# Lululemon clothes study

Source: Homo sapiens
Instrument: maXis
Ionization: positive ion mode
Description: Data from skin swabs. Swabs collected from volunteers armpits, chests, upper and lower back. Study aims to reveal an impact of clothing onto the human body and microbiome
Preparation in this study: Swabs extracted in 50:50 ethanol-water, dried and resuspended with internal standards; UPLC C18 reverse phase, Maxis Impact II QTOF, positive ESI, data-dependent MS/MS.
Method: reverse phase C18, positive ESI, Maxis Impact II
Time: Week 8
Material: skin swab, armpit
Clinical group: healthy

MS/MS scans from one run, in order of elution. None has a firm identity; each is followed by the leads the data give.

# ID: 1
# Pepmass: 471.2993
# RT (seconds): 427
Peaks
1. (89.060, 9) <C4H9O2+>
2. (124.992, 11) <C2H5O4S+>
3. (127.116, 7)
4. (133.089, 25)
5. (135.117, 7) <C10H15+>
6. (137.133, 9) <C10H17+>
7. (143.069, 7) <C7H11O3+>
8. (155.100, 8)
9. (167.089, 8) <C10H15S+>
10. (177.111, 14) <C8H17O4+>
11. (195.092, 8)
12. (195.121, 30)
13. (197.229, 8) <C14H29+>
14. (198.139, 8)
15. (347.179, 8)
16. (391.343, 100) <C22H47O5+>
17. (392.341, 28)
18. (393.346, 8)
19. (435.348, 10)
20. (458.318, 9)
21. (460.280, 7)
22. (468.874, 7)
Tentatively CCCCCCCCCCCCCCOCCOCCOCCOCCOS(=O)(=O)O or a related isomer (C22H46O8S, [M+H]+). This scan alone may not settle the call. (p = 0.63).
Ranked candidates for C22H46O8S [M+H]+: CCCCCCCCCCCCCCOCCOCCOCCOCCOS(=O)(=O)O 0.63; none of these 0.37

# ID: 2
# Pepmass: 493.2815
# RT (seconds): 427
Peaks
1. (89.060, 5) <C4H9O2+>
2. (102.067, 7)
3. (133.085, 16) <C6H13O3+>
4. (134.089, 4)
5. (177.113, 14) <C8H17O4+>
6. (188.102, 5)
7. (195.116, 7)
8. (210.122, 5)
9. (217.154, 4)
10. (221.141, 4) <C10H21O5+>
11. (231.175, 5) <C16H23O+>
12. (232.133, 5)
13. (330.309, 5)
14. (353.224, 5)
15. (363.224, 4) <C18H35O5S+>
16. (375.208, 5)
17. (384.746, 7)
18. (385.227, 4) <C17H37O7S+>
19. (413.324, 100) <C22H46NaO5+>
20. (414.326, 19)
21. (415.334, 5)
22. (491.327, 8)
Tentatively CCCCCCCCCCCCCCOCCOCCOCCOCCOS(=O)(=O)O or a related isomer (C22H46O8S, [M+Na]+). This ion alone may not settle the call. (p = 0.60)

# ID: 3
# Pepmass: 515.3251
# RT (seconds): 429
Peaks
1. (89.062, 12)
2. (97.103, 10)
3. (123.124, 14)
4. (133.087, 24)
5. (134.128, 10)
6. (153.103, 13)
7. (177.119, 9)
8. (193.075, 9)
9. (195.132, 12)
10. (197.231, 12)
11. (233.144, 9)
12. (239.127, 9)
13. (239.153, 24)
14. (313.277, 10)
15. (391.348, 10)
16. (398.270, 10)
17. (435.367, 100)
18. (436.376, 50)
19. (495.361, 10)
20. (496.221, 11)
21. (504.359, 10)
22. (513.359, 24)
Tentative composition C24H51O9S+. This scan alone may not settle the call.

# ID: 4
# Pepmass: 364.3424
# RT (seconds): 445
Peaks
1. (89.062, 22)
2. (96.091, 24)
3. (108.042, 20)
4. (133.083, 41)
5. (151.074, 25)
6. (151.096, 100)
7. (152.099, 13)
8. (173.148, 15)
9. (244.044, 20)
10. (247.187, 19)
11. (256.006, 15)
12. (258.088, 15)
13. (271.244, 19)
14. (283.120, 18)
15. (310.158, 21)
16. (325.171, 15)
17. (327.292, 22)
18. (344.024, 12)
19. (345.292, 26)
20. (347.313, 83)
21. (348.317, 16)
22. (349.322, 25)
Tentative composition C20H46NO4+. This ion alone may not settle the call. Some main peaks are unassigned, so the spectrum may be mixed.

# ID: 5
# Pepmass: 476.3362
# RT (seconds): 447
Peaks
1. (85.093, 22)
2. (89.061, 46)
3. (101.097, 30) <C6H13O+>
4. (115.075, 66) <C6H11O2+>
5. (117.092, 61) <C6H13O2+>
6. (133.084, 33)
7. (155.100, 22)
8. (157.123, 95) <C9H17O2+>
9. (175.134, 61) <C9H19O3+>
10. (177.118, 29)
11. (177.166, 25) <C13H21+>
12. (215.165, 55) <C12H23O3+>
13. (233.175, 100) <C12H25O4+>
14. (273.204, 26) <C15H29O4+>
15. (291.213, 27)
16. (311.225, 22)
17. (313.206, 22)
18. (331.239, 22) <C25H31+>
19. (349.263, 29)
20. (364.172, 24)
21. (409.909, 22)
22. (429.285, 32)
Tentative composition C28H46NO5+. This spectrum alone may not be enough to confirm it. (p = 0.54)

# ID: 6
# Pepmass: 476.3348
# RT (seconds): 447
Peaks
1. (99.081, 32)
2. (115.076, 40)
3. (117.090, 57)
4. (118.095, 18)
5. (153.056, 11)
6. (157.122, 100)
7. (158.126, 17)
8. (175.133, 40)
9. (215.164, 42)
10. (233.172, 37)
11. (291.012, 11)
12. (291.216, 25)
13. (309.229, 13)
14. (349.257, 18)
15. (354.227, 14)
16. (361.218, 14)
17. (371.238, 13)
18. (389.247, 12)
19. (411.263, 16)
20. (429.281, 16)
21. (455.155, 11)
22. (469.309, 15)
Unassigned.

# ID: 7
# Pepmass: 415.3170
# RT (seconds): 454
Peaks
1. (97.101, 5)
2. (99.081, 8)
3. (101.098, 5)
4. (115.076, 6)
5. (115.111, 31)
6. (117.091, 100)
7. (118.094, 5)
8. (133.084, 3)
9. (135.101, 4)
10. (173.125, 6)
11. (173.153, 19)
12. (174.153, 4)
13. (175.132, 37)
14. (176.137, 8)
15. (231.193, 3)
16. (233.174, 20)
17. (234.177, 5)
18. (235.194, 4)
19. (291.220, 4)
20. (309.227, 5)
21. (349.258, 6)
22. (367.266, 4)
Formula candidates: C22H43N2O5+, score 0.26.

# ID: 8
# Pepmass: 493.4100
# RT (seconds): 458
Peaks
1. (89.060, 48)
2. (113.138, 9)
3. (115.078, 10)
4. (133.086, 73)
5. (143.110, 8)
6. (155.180, 8) <C11H23+>
7. (157.122, 21) <C9H17O2+>
8. (175.136, 13)
9. (177.084, 12)
10. (177.113, 43)
11. (195.120, 8)
12. (221.136, 18)
13. (239.150, 12) <C10H23O6+>
14. (243.206, 8)
15. (283.174, 71) <C12H27O7+>
16. (283.212, 10)
17. (283.264, 21)
18. (284.178, 13)
19. (299.294, 17) <C19H39O2+>
20. (343.320, 22) <C21H43O3+>
21. (409.309, 8)
22. (493.410, 100) <C27H57O7+ (precursor)>
Tentative composition C27H57O7+. (p = 0.57).
Ranked candidates for C27H56O7 [M+H]+: CCCCCCCCCCCCCCCOCCOCCOCCOCCOCCOCCO 0.20; CC(C)CCCC(C)CCCC(C)CCOCCOCCOCCOCCOCCOCCO 0.04; none of these 0.76

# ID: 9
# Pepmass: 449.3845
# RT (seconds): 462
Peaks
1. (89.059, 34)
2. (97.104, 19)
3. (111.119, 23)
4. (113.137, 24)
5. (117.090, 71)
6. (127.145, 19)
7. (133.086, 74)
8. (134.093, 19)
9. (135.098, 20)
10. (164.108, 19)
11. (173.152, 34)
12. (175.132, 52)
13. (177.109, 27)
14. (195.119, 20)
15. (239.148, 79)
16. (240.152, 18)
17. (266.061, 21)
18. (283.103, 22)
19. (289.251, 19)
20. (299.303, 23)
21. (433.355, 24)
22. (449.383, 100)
Likely formula C25H52O6 ([M+H]+, ion C25H53O6+).

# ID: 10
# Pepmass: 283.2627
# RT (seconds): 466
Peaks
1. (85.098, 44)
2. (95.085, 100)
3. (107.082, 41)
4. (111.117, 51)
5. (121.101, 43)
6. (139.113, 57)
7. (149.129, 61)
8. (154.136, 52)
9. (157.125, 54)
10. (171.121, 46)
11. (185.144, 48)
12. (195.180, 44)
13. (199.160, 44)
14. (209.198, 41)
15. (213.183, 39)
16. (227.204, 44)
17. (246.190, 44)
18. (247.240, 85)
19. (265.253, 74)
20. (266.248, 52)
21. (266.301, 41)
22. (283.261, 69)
The ion is C18H35O2+. Some main peaks are unassigned, so the spectrum may be mixed.

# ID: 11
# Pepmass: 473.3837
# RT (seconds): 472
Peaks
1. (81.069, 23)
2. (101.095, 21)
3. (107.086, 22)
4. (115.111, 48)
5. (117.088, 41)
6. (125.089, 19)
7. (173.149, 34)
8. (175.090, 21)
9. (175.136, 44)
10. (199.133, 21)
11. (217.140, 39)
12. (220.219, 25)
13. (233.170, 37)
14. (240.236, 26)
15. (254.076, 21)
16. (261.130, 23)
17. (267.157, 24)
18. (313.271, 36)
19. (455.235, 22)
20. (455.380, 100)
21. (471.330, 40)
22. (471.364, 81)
The ion is C27H53O6+. This scan alone may not settle the call. Some main peaks are unassigned, so the spectrum may be mixed.

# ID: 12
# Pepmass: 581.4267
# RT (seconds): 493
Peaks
1. (99.081, 25) <C6H11O+>
2. (101.059, 15) <C5H9O2+>
3. (115.075, 42) <C6H11O2+>
4. (117.091, 57) <C6H13O2+>
5. (133.083, 15)
6. (157.123, 35) <C9H17O2+>
7. (166.086, 28)
8. (175.132, 100) <C9H19O3+>
9. (183.107, 17)
10. (215.169, 24)
11. (233.177, 33) <C12H25O4+>
12. (234.188, 15)
13. (262.036, 13)
14. (273.200, 18)
15. (291.218, 21) <C15H31O5+>
16. (428.118, 15)
17. (440.339, 15)
18. (465.351, 24)
19. (469.249, 14)
20. (541.394, 19) <C27H57O10+>
21. (578.650, 13)
22. (579.416, 15)
Likely formula C30H60O10 ([M+H]+, ion C30H61O10+). This scan alone may not settle the call. (p = 0.83).
Ranked candidates: PPG (10), CC(O)COC(C)COC(C)COC(C)COC(C)COC(C)COC(C)COC(C)COC(C)COC(C)CO as [M+H-H2O]+ 0.07; 1,5,9,13,17,21,25,29,33,37-decaoxacyclotetracontane, C1COCCCOCCCOCCCOCCCOCCCOCCCOCCCOCCCOCCCOC1 as [M+H]+ 0.03; none of these 0.90
